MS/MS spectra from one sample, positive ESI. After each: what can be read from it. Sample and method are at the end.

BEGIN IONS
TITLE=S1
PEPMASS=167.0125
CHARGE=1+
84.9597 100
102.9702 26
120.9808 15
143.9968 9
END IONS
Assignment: Reads as inorganic or metal-containing ion. It comes off at 219 s.

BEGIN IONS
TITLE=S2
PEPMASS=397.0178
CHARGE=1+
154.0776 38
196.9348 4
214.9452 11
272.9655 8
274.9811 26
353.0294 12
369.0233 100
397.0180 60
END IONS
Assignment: Candidate ion formulas, none certain: C19H14BrN2O3+, score 0.12. Mass differences fit CO to 369.0233, CO2 to 353.0294. It comes off at 217 s.

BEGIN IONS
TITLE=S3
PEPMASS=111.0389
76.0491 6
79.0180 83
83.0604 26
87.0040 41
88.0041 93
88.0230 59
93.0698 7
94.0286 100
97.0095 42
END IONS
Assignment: No annotation. It comes off at 215 s.

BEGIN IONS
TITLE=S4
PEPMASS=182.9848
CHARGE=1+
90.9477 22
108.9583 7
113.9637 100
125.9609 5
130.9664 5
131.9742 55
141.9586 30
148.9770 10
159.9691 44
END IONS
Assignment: Reads as inorganic or metal-containing ion. It comes off at 218 s.

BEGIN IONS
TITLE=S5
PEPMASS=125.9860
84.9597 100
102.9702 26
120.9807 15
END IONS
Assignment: Reads as calcium adduct ion (CaC3H4NO2+). It comes off at 214 s.

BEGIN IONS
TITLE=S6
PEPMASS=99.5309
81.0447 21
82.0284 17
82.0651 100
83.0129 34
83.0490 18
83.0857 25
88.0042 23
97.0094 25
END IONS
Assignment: Not annotated. It comes off at 216 s.

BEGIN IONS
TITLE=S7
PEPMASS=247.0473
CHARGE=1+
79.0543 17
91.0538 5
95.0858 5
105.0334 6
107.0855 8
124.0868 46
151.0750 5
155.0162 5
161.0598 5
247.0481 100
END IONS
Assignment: Composition C13H8N2NaO2+; not identified further. Another ion of the same compound would help confirm this. It comes off at 213 s.

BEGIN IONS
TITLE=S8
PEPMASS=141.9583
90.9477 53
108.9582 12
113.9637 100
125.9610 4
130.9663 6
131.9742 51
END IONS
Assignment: Reads as inorganic or metal-containing ion. It comes off at 213 s.

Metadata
Species: Homo sapiens
Mass spectrometer: Q Exactive
Material: tooth powder
Clinical group: no disease reported
Method: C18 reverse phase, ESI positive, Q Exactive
Extract: methanol-water (1:1)
Project: phase2 1000 teeth
Keywords: Teeth, Stains
Repository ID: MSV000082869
